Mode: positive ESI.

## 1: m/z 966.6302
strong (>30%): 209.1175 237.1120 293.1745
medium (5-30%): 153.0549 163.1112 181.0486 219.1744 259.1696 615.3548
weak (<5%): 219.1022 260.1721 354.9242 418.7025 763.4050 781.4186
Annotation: Small ions: 163.1112 C11H15O+, 153.0549 C8H9O3+. No formula scored well. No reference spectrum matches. Elutes at 11.7 min.

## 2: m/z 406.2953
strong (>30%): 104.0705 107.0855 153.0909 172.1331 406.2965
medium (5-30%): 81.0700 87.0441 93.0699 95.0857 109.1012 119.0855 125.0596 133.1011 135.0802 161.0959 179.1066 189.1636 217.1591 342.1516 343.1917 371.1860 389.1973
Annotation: Likely formula C24H39NO4 ([M+H]+, ion C24H40NO4+). Confidence 0.79. Elutes at 8.3 min.
Peak assignments: 406.2965: precursor; 217.1591: C15H21O+ (loss of C9H19NO3); 189.1636: C14H21+; 179.1066: C11H15O2+; 172.1331: C9H18NO2+; 161.0959: C11H13O+; 153.0909: C9H13O2+; 135.0802: C9H11O+; 125.0596: C7H9O2+; 119.0855: C9H11+; 109.1012: C8H13+; 107.0855: C8H11+; 104.0705: C4H10NO2+; 95.0857: C7H11+; 93.0699: C7H9+; 87.0441: C4H7O2+; 81.0700: C6H9+

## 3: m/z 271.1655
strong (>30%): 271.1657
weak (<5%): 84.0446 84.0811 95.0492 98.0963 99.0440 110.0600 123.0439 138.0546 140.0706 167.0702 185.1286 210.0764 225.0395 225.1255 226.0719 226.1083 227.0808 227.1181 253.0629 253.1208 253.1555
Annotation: Likely formula C13H22N2O4 ([M+H]+, ion C13H23N2O4+). This scan alone may not settle the call. Confidence 0.75. Elutes at 1.5 min.
Peak assignments: 271.1657: precursor; 253.1555: C13H21N2O3+ (loss of H2O); 226.1083: C11H16NO4+ (loss of C2H7N); 185.1286: C9H17N2O2+ (loss of C4H6O2); 167.0702: C9H11O3+ (loss of C4H12N2O); 140.0706: C7H10NO2+ (loss of C6H13NO2); 138.0546: C7H8NO2+ (loss of C6H15NO2); 123.0439: C7H7O2+ (loss of C6H16N2O2); 110.0600: C6H8NO+ (loss of C7H15NO3); 99.0440: C5H7O2+ (loss of C8H16N2O2); 98.0963: C6H12N+ (loss of C7H11NO4); 95.0492: C6H7O+ (loss of C7H16N2O3); 84.0811: C5H10N+ (loss of C8H13NO4); 84.0446: C4H6NO+ (loss of C9H17NO3)

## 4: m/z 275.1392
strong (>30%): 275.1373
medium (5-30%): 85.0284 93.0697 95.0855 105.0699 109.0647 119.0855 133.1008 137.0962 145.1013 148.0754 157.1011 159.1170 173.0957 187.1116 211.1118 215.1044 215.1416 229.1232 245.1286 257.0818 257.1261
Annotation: Tentative composition C15H19N2O3+. May be an in-source fragment. Confidence 0.73. Elutes at 5.5 min.
Peak assignments: 275.1373: precursor; 245.1286: C14H17N2O2+ (loss of CH2O); 187.1116: C13H15O+ (loss of C2H4N2O2); 173.0957: C12H13O+ (loss of C3H6N2O2); 159.1170: C12H15+ (loss of C3H4N2O3); 157.1011: C12H13+ (loss of C3H6N2O3); 148.0754: C9H10NO+ (loss of C6H9NO2); 145.1013: C11H13+ (loss of C4H6N2O3); 137.0962: C9H13O+ (loss of C6H6N2O2); 119.0855: C9H11+ (loss of C6H8N2O3); 109.0647: C7H9O+ (loss of C8H10N2O2); 105.0699: C8H9+ (loss of C7H10N2O3); 95.0855: C7H11+ (loss of C8H8N2O3); 93.0697: C7H9+ (loss of C8H10N2O3); 85.0284: C4H5O2+ (loss of C11H14N2O)

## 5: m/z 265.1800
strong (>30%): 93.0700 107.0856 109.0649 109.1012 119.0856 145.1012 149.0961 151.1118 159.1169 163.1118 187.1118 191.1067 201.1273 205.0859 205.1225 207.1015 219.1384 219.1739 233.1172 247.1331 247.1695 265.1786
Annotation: The ion is C16H25O3+. Confidence 1.00. Elutes at 7.2 min.
Peak assignments: 265.1786: precursor; 247.1695: C16H23O2+ (loss of H2O); 219.1739: C15H23O+ (loss of CH2O2); 219.1384: C14H19O2+ (loss of C2H6O); 207.1015: C12H15O3+ (loss of C4H10); 205.1225: C13H17O2+ (loss of C3H8O); 201.1273: C14H17O+ (loss of C2H8O2); 191.1067: C12H15O2+ (loss of C4H10O); 187.1118: C13H15O+ (loss of C3H10O2); 163.1118: C11H15O+ (loss of C5H10O2); 159.1169: C12H15+ (loss of C4H10O3); 151.1118: C10H15O+ (loss of C6H10O2); 149.0961: C10H13O+ (loss of C6H12O2); 145.1012: C11H13+ (loss of C5H12O3); 119.0856: C9H11+ (loss of C7H14O3); 109.1012: C8H13+ (loss of C8H12O3); 109.0649: C7H9O+ (loss of C9H16O2); 107.0856: C8H11+ (loss of C8H14O3); 93.0700: C7H9+ (loss of C9H16O3)

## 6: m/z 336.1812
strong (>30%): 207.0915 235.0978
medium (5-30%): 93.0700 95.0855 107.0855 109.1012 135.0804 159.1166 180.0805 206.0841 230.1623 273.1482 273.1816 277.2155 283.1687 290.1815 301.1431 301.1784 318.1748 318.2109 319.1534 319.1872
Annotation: Tentatively N-[[4-[2-(2H-tetrazol-5-yl)phenyl]phenyl]methyl]pentanamide, CCCCC(=O)NCc1ccc(-c2ccccc2-c2nn[nH]n2)cc1 (C19H21N5O, [M+H]+). This scan alone may not settle the call. Confidence 0.61. Elutes at 7.6 min.
Peak assignments: 235.0978: C14H11N4+ (loss of C5H11NO); 207.0915: C14H11N2+ (loss of C5H11N3O); 180.0805: C13H10N+ (loss of C6H12N4O); 159.1166: C12H15+ (loss of C7H7N5O); 135.0804: C9H11O+; 109.1012: C8H13+; 107.0855: C8H11+; 95.0855: C7H11+; 93.0700: C7H9+
Candidates for C19H21N5O [M+H]+, with the chance of each: N-[[4-[2-(2H-tetrazol-5-yl)phenyl]phenyl]methyl]pentanamide, CCCCC(=O)NCc1ccc(-c2ccccc2-c2nn[nH]n2)cc1, p=61%; other, p=39%

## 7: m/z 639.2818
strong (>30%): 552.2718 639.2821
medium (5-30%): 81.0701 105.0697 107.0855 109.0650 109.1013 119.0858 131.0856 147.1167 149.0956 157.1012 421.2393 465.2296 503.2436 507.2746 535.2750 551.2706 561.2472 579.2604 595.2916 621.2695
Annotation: Tentative composition C36H39N4O7+. Confidence 0.58. Elutes at 11.6 min.
Peak assignments: 639.2821: precursor; 621.2695: C36H37N4O6+ (loss of H2O); 595.2916: C35H39N4O5+ (loss of CO2); 579.2604: C34H35N4O5+ (loss of C2H4O2); 561.2472: C31H35N3O7+•; 421.2393: C28H29N4+; 157.1012: C12H13+; 149.0956: C10H13O+; 147.1167: C11H15+; 131.0856: C10H11+; 119.0858: C9H11+; 109.1013: C8H13+; 109.0650: C7H9O+; 107.0855: C8H11+; 105.0697: C8H9+; 81.0701: C6H9+

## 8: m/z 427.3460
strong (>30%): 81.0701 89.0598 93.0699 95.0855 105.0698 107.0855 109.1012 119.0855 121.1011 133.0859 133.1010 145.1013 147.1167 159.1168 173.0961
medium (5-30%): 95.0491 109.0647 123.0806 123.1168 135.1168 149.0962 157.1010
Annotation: Likely formula C21H44O7 ([M+NH4]+, ion C21H48NO7+). What was isolated is the M+1 isotope of that ion. Confidence 0.77. Elutes at 10.0 min.

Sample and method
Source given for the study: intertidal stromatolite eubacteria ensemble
MS platform: Q Exactive
Site: S6
Method: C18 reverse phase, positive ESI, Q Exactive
Setting: stromatolite barrage pool
Material: pool water (dissolved organic matter)
Title: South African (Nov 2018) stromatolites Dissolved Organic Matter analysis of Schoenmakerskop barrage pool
